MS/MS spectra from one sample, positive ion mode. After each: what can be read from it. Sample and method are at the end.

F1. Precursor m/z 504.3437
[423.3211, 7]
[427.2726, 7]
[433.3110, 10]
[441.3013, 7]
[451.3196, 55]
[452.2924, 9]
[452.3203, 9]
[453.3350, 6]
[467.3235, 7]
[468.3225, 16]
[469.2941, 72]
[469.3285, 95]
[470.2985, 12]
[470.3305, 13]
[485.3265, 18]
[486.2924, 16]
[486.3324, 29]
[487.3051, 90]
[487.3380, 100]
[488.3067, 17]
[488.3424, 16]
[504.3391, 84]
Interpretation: Formula candidates: C24H52NNaO6P+ 0.36; C28H46N3O5+ 0.27. Precursor loses H2O to 486.3324, 2 H2O to 468.3225. tR 3.4 min.

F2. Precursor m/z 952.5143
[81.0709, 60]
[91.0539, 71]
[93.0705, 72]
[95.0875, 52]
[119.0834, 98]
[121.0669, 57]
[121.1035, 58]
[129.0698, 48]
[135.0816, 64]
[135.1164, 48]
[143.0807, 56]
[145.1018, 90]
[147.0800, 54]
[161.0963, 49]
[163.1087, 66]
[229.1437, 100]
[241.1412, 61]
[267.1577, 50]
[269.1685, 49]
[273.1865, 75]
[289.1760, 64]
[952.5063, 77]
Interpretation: Tentative composition C45H78NO20+. This scan alone may not settle the call. tR 3.5 min.

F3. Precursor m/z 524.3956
[121.0993, 9]
[127.1101, 6]
[189.1640, 11]
[207.1741, 30] = C14H23O+
[329.2476, 6]
[435.3253, 7] = C30H43O2+
[437.3347, 8]
[453.3341, 25] = C30H45O3+
[454.3389, 8]
[455.3534, 23]
[470.3338, 6]
[471.3474, 34] = C30H47O4+
[472.3441, 9] = C29H46NO4+
[473.3615, 100]
[474.3661, 19]
[488.3473, 8]
[489.3545, 68] = C30H49O5+
[490.3565, 11]
[506.3613, 6]
[507.3308, 18]
[507.3682, 18] = C30H51O6+
[524.3904, 15] = precursor
Interpretation: Ion C30H54NO6+, likely [M+NH4]+ of C30H50O6; structure open. (p = 0.93). tR 3.5 min.

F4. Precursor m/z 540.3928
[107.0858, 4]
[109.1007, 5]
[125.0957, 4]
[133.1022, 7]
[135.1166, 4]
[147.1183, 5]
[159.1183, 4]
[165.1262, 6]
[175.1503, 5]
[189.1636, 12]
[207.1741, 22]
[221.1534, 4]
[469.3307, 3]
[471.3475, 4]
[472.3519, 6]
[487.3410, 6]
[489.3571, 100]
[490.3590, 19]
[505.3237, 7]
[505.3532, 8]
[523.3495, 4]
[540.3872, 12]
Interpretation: Ion C30H54NO7+, likely [M+NH4]+ of C30H50O7; structure open. tR 3.5 min.

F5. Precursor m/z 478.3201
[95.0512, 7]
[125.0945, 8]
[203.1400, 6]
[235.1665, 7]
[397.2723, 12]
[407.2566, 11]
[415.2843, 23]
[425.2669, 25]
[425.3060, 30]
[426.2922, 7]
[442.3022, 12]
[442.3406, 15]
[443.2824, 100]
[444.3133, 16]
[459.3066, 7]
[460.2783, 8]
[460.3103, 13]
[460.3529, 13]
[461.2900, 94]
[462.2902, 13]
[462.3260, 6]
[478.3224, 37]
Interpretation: Tentative composition C27H44NO6+. This scan alone may not settle the call. tR 3.5 min.

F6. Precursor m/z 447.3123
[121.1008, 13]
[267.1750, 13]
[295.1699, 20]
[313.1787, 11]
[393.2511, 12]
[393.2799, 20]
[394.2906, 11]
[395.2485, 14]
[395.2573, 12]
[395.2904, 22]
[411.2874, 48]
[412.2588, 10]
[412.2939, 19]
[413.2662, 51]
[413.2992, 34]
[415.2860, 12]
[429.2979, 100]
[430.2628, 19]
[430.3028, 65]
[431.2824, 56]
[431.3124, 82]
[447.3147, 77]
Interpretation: Precursor loses H2O to 429.2979, CH4O to 415.2860, 2 H2O to 411.2874, 3 H2O to 393.2799. tR 3.5 min.

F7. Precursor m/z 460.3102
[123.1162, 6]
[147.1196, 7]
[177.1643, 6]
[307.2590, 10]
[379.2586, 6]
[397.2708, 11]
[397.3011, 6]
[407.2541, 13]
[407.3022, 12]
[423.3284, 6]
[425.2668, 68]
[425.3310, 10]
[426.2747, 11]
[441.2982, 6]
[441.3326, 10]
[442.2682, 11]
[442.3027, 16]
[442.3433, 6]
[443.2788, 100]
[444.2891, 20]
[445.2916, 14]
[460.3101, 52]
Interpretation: Formula candidates: C27H42NO5+ 0.46. tR 3.5 min.

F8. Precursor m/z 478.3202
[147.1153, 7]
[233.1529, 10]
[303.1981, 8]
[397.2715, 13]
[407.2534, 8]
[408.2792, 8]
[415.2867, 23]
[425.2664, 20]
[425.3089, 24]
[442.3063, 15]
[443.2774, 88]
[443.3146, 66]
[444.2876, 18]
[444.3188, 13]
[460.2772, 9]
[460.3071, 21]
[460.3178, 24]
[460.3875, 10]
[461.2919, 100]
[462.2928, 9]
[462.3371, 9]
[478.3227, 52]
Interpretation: Precursor loses NH3 to 461.2919, H2O to 460.3071. tR 3.5 min.

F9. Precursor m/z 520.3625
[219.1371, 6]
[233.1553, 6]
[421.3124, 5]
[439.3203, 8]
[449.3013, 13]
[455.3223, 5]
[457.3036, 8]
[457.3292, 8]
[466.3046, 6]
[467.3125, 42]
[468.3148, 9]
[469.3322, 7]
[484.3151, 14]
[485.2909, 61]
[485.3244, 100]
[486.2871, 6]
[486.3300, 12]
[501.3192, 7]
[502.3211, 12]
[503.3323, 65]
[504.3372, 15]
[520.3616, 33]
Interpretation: Tentative composition C30H50NO6+. Another ion of the same compound would help confirm this. tR 3.6 min.

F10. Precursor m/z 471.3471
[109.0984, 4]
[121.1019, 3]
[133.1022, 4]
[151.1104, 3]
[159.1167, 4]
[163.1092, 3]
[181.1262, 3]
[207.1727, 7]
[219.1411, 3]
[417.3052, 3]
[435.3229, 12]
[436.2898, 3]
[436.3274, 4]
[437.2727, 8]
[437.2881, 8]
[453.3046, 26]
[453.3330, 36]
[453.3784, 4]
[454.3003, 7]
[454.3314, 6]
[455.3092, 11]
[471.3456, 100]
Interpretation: Composition C30H47O4+; not identified further. This scan alone may not settle the call. tR 3.6 min.

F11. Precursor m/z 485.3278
[109.1020, 5] = C8H13+
[111.0803, 5] = C7H11O+
[121.1034, 4]
[123.0791, 4]
[133.1026, 3]
[171.1185, 4]
[231.1318, 3]
[241.1449, 4]
[349.2703, 4]
[350.2821, 4]
[439.3155, 4]
[449.2659, 9]
[449.3032, 16] = C30H41O3+
[450.3349, 5]
[451.2746, 11]
[451.3157, 9]
[467.3134, 46] = C30H43O4+
[468.2857, 9]
[468.3191, 13]
[469.2923, 16] = C29H41O5+
[469.3326, 4]
[485.3271, 100] = precursor
Interpretation: Tentative composition C30H45O5+. (p = 0.86). tR 3.6 min.

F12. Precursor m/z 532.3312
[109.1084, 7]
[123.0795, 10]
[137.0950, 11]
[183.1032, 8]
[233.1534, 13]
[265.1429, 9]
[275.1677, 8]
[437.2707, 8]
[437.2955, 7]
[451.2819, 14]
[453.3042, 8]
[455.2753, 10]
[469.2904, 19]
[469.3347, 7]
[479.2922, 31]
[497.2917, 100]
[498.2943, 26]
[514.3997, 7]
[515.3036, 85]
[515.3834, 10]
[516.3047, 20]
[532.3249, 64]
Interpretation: Precursor loses NH3 to 515.3036, H2O + NH3 to 497.2917. tR 3.6 min.

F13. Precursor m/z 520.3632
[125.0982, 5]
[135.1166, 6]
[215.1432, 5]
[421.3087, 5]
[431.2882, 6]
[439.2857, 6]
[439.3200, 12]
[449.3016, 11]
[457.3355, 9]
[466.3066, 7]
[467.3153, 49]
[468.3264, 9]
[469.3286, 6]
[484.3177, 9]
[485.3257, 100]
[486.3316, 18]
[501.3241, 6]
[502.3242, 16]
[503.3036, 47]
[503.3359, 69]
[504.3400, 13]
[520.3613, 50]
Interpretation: Precursor loses NH3 to 503.3359, H2O + NH3 to 485.3257. tR 3.6 min.

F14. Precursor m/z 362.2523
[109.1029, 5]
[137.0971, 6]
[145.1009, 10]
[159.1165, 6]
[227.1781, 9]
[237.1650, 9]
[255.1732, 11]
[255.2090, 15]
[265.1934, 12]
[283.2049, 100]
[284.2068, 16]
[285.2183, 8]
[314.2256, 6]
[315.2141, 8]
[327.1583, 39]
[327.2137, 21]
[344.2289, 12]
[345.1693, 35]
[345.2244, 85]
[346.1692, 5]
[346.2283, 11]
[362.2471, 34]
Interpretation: Precursor loses NH3 to 345.2244, H2O + NH3 to 327.2137. Fragments with one fitting formula: 159.1165 C12H15+, 145.1009 C11H13+. tR 3.6 min.

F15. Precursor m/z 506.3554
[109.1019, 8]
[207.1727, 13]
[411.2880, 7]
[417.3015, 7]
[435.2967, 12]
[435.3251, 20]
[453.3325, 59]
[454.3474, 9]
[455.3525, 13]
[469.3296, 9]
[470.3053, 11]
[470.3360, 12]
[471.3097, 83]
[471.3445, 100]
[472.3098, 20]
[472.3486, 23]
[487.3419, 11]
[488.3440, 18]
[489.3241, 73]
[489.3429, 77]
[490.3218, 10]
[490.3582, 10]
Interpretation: Precursor loses H2O to 488.3440. Fragments with one fitting formula: 109.1019 C8H13+. tR 3.6 min.

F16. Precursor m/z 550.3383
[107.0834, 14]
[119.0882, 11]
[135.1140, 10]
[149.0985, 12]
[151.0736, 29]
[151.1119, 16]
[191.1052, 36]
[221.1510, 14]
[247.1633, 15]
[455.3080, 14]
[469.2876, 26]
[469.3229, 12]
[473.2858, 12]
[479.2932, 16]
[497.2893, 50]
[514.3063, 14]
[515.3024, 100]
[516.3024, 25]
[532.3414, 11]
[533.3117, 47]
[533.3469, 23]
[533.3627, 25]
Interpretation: Tentative composition C30H48NO8+. tR 3.6 min.

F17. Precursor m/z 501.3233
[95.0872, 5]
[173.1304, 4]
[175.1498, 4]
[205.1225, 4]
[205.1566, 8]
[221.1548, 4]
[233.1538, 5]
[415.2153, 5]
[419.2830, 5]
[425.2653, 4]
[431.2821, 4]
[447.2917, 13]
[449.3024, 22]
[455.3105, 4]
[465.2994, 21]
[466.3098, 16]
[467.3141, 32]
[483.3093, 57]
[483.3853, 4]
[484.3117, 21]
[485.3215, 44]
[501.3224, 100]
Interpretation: Composition C30H45O6+; not identified further. tR 3.7 min.

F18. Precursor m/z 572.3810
[91.0570, 38]
[93.0689, 49] = C7H9+
[95.0861, 52] = C7H11+
[105.0716, 52]
[107.0858, 77] = C8H11+
[109.1024, 49]
[119.0848, 66] = C9H11+
[121.1019, 69]
[125.0956, 40] = C8H13O+
[131.0876, 37]
[133.1004, 90]
[135.1160, 57]
[143.0862, 36] = C11H11+
[145.1003, 54] = C11H13+
[147.1176, 46] = C11H15+
[157.0999, 41]
[159.1189, 61]
[171.1164, 51] = C13H15+
[173.1350, 42]
[175.1492, 100]
[187.1496, 34]
[572.3828, 56] = precursor
Interpretation: Ion C30H54NO9+, likely [M+NH4]+ of C30H50O9; structure open. (p = 0.88). tR 3.7 min.

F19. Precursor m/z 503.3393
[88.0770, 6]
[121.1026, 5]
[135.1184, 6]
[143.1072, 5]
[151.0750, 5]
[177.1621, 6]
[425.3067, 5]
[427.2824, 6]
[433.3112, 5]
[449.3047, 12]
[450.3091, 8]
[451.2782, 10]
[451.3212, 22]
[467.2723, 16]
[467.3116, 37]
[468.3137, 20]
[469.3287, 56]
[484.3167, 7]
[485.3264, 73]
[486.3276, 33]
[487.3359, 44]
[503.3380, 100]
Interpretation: Tentative composition C30H47O6+. This scan alone may not settle the call. tR 3.7 min.

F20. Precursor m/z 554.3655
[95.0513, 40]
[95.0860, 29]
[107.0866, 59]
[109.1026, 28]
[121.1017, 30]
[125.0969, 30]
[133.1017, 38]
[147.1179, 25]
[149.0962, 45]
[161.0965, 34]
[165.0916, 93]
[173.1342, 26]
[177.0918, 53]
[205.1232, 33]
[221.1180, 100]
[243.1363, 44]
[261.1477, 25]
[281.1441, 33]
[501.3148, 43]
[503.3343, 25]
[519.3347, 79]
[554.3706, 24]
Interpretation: Fragments with one fitting formula: 125.0969 C8H13O+, 95.0860 C7H11+. tR 3.7 min.

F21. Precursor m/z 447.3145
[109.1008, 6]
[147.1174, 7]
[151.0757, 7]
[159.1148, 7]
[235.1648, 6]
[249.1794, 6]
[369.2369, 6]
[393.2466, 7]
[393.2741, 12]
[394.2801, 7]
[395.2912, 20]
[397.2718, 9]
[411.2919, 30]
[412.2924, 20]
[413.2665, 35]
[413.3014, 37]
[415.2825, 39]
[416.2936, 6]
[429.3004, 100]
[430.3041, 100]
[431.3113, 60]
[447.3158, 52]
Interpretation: Precursor loses H2O to 429.3004, 2 H2O to 411.2919. Fragments with one fitting formula: 147.1174 C11H15+, 109.1008 C8H13+. tR 3.7 min.

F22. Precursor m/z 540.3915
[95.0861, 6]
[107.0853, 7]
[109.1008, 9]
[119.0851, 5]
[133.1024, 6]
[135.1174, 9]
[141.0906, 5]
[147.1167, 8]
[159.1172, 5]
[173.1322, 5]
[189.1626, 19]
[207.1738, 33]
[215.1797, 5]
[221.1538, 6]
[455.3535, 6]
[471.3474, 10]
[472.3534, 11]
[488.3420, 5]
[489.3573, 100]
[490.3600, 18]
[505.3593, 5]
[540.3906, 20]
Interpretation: Ion C30H54NO7+, likely [M+NH4]+ of C30H50O7; structure open. tR 3.7 min.

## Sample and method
Source given for the study: eudicotyledons
Instrument: Maxis II q-TOF
Preparation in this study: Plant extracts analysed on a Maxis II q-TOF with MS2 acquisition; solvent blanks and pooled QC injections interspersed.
Data set: Various plant parts
Tags: Euphorbia, LC-MS
